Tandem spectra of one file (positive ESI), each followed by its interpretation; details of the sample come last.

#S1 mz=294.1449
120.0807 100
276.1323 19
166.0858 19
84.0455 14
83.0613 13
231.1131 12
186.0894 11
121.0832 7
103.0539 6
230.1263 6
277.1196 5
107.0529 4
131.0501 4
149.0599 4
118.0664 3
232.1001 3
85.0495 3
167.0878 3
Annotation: [M+H]+ of C14H19N3O4; probably Gln-Phe, NC(=O)CCC(N)C(=O)NC(Cc1ccccc1)C(=O)O or a near isomer. Likely class: Carboxylic acids and derivatives. Estimated probability 0.73. Elutes at 189 s.
Peak assignments: 83.0613 = C4H7N2+ | 103.0539 = C8H7+ | 120.0807 = C8H10N+ | 131.0501 = C9H7O+ | 149.0599 = C9H9O2+ | 166.0858 = C9H12NO2+ | 231.1131 = C13H15N2O2+ (CH5NO2 lost) | 276.1323 = C14H18N3O3+ (H2O lost) | 277.1196 = C14H17N2O4+ (NH3 lost)
Possible structures for C14H19N3O4 [M+H]+ (probability): Gln-Phe, NC(=O)CCC(N)C(=O)NC(Cc1ccccc1)C(=O)O: 73% | something else: 27%

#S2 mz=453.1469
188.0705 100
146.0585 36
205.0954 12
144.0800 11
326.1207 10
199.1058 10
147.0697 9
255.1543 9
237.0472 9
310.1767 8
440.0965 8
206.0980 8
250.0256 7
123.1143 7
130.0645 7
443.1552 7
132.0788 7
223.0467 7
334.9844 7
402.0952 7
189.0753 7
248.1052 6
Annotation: By mass alone: 144.0800 C10H10N+, 130.0645 C9H8N+. Formula: undetermined. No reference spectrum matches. Elutes at 208 s.

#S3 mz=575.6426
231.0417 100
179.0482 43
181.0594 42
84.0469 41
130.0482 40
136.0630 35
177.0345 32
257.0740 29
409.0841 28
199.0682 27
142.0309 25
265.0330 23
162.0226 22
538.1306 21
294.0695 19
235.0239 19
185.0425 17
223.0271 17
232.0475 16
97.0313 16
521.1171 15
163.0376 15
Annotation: Formula: undetermined. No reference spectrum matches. Elutes at 213 s.

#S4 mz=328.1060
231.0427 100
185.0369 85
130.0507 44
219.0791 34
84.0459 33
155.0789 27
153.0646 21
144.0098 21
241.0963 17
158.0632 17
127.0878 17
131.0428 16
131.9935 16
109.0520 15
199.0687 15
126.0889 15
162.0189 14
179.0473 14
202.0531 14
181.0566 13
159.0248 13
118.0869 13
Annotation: By mass alone: 130.0507 C5H8NO3+, 118.0869 C5H12NO2+. Formula: undetermined. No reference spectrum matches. Elutes at 218 s.

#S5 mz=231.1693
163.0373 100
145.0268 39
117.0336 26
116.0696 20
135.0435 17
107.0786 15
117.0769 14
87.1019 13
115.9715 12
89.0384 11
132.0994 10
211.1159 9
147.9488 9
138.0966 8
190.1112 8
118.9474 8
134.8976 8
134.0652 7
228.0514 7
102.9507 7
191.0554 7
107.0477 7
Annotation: Best ion formula, uncertain: C11H23N2O3+. A better scan would help confirm this. Much of the strong signal is not assigned to this ion. Elutes at 219 s.

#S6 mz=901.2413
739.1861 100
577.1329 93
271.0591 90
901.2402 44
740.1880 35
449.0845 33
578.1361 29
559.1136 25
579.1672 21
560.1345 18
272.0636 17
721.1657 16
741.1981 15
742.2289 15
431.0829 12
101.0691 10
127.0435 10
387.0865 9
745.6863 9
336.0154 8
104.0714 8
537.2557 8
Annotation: Mass differences fit C6H10O5 to 739.1861, C12H20O10 to 577.1329. By mass alone: 104.0714 C4H10NO2+. Formula: undetermined. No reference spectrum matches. Elutes at 237 s.

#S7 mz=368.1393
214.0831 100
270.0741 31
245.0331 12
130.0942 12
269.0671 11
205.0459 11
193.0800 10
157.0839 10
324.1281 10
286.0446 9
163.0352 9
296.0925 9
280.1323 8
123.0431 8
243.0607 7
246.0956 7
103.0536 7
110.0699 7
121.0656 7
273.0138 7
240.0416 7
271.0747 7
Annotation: By mass alone: 121.0656 C8H9O+, 103.0536 C8H7+. Formula: undetermined. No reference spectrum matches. Elutes at 262 s.

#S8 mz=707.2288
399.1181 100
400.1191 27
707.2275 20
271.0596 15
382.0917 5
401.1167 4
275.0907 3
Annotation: Tentative formulas, best first: C32H39N2O16+ 0.10. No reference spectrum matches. Elutes at 268 s.

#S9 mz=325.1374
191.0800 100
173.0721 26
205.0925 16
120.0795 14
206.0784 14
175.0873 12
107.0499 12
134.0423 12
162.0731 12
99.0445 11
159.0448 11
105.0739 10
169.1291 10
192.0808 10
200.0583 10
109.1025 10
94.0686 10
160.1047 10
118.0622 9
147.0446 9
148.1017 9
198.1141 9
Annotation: Best ion formula, uncertain: C15H21N2O6+. A better scan would help confirm this. Elutes at 268 s.

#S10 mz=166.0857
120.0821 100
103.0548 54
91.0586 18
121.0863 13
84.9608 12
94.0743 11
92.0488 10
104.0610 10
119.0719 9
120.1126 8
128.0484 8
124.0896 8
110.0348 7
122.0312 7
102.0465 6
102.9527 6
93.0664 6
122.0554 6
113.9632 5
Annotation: By mass alone: 103.0548 C8H7+, 92.0488 C6H6N+. Formula: undetermined. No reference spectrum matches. Elutes at 272 s.

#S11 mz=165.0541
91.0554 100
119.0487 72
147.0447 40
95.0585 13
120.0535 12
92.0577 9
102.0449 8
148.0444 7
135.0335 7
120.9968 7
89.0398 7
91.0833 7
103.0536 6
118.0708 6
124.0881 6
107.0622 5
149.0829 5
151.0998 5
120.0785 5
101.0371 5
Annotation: Best ion formula, uncertain: C9H9O3+. The call may need more than this one scan. Elutes at 286 s.

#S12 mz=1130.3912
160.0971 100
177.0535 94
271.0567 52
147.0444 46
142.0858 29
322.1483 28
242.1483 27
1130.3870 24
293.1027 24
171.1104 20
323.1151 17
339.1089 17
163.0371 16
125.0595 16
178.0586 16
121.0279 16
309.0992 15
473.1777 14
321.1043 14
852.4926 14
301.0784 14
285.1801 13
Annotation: By mass alone: 160.0971 C7H14NO3+. Formula: undetermined. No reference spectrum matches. Elutes at 294 s.

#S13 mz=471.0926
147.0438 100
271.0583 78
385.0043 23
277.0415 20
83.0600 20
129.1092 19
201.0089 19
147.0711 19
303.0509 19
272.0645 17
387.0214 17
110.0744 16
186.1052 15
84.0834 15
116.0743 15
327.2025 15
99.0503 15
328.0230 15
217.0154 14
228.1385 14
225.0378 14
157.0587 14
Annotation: By mass alone: 83.0600 C4H7N2+. Formula: undetermined. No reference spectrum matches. Elutes at 302 s.

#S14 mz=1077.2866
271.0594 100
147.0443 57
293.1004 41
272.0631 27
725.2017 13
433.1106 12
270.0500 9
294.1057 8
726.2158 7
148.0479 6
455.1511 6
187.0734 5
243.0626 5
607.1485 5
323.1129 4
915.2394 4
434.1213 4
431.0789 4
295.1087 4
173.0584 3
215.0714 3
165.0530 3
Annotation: Best ion formula, uncertain: C52H53O25+. Another ion of the same compound would help confirm this. Estimated probability 0.72. Elutes at 315 s.
Peak assignments: 147.0443 = C9H7O2+ | 271.0594 = C15H11O5+ | 293.1004 = C15H17O6+ | 323.1129 = C16H19O7+ | 433.1106 = C21H21O10+ | 455.1511 = C28H23O6+ | 607.1485 = C24H31O18+

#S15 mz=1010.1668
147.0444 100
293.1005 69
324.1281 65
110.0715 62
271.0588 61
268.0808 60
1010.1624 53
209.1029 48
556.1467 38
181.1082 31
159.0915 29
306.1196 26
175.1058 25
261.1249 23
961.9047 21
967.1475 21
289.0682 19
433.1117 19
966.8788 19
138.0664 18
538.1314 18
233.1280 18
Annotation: By mass alone: 159.0915 C10H11N2+. Often a marker: 159.0915 (tryptophan immonium); isomers are possible. Formula: undetermined. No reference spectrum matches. Elutes at 322 s.

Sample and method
Sample origin: Solanum tuberosum
Instrument: maXis Impact
Run details: strain: Mountain Rose; treatment: raw (unprocessed); method: C18 reversed-phase, positive polarity, maXis Impact; flesh color: Red; material: potato tuber
Data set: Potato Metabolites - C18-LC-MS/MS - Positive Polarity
